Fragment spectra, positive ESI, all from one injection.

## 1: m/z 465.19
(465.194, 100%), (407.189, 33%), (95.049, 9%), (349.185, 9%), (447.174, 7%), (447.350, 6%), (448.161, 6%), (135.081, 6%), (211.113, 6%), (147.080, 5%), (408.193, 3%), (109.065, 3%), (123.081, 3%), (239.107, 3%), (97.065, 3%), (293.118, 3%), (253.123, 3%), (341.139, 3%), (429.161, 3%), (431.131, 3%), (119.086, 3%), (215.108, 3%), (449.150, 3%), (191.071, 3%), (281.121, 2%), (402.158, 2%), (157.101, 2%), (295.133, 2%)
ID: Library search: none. No formula scored well. By mass alone: 157.101 C12H13+, 135.081 C9H11O+, 123.081 C8H11O+, 119.086 C9H11+, 109.065 C7H9O+, 97.065 C6H9O+, 95.049 C6H7O+. Retention 243 s.

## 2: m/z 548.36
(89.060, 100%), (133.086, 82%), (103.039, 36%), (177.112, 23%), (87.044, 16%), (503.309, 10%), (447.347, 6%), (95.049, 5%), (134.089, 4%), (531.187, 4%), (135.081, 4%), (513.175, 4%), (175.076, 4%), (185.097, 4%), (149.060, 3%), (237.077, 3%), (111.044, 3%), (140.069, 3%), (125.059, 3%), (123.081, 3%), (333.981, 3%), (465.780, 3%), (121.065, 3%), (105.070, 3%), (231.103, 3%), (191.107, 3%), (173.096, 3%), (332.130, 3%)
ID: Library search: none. No formula scored well. By mass alone: 103.039 C4H7O3+, 95.049 C6H7O+, 89.060 C4H9O2+, 87.044 C4H7O2+. Retention 256 s.

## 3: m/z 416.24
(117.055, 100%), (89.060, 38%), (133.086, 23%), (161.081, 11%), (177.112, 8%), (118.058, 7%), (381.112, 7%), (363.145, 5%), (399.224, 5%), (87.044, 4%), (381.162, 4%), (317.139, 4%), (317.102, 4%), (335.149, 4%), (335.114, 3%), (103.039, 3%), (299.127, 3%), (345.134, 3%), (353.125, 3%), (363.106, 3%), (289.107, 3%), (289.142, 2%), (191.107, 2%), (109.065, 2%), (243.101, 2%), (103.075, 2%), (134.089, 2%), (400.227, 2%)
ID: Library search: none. No formula scored well. By mass alone: 117.055 C5H9O3+, 89.060 C4H9O2+. Retention 260 s.

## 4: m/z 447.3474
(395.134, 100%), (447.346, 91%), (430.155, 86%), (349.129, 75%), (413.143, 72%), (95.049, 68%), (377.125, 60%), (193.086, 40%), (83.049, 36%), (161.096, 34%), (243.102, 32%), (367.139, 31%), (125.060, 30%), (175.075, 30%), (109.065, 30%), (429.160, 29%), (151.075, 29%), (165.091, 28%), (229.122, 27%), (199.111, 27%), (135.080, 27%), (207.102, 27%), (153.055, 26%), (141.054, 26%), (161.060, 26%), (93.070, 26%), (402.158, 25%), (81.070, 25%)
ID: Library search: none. No formula scored well. By mass alone: 135.080 C9H11O+, 109.065 C7H9O+, 95.049 C6H7O+, 93.070 C7H9+, 83.049 C5H7O+, 81.070 C6H9+. Retention 254 s.

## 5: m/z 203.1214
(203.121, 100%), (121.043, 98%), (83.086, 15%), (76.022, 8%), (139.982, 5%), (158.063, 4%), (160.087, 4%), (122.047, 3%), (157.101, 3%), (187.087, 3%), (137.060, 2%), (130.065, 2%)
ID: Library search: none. No formula scored well. By mass alone: 83.086 C6H11+. Retention 266 s.

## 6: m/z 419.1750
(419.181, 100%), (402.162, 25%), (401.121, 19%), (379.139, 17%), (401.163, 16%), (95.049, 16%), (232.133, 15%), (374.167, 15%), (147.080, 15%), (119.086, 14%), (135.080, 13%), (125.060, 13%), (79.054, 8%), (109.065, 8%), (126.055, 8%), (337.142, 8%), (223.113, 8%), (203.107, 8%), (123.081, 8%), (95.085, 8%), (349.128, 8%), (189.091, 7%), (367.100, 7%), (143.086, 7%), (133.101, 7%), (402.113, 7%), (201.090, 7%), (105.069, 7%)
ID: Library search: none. No formula scored well. By mass alone: 143.086 C11H11+, 133.101 C10H13+, 125.060 C7H9O2+, 123.081 C8H11O+, 119.086 C9H11+, 105.069 C8H9+, 95.085 C7H11+, 95.049 C6H7O+, 79.054 C6H7+. Retention 251 s.

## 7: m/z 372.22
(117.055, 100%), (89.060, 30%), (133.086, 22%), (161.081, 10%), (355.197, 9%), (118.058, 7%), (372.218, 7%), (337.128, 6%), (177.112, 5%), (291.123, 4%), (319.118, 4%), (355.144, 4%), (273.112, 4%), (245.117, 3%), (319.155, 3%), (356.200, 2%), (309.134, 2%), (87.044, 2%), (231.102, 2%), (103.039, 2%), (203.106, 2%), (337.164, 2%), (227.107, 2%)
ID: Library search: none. No formula scored well. By mass alone: 133.086 C6H13O3+, 117.055 C5H9O3+, 89.060 C4H9O2+. Retention 245 s.

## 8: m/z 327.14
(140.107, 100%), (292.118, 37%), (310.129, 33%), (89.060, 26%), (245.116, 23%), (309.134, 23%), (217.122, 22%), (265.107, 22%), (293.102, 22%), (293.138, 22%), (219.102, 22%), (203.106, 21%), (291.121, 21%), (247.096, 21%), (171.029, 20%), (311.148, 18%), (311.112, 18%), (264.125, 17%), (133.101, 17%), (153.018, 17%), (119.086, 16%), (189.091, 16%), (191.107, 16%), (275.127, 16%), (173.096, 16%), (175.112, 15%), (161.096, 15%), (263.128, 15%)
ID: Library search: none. No formula scored well. By mass alone: 133.101 C10H13+, 119.086 C9H11+, 89.060 C4H9O2+. Retention 254 s.

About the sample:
Source given for the study: environmental samples
Instrument: Q Exactive
Preparation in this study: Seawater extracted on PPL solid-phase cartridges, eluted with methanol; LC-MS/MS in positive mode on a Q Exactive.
Extract: PPL solid-phase extraction
Material: seawater dissolved organic matter
Method: positive mode
Project: Marine DOM Hawaii K-Bay Survey
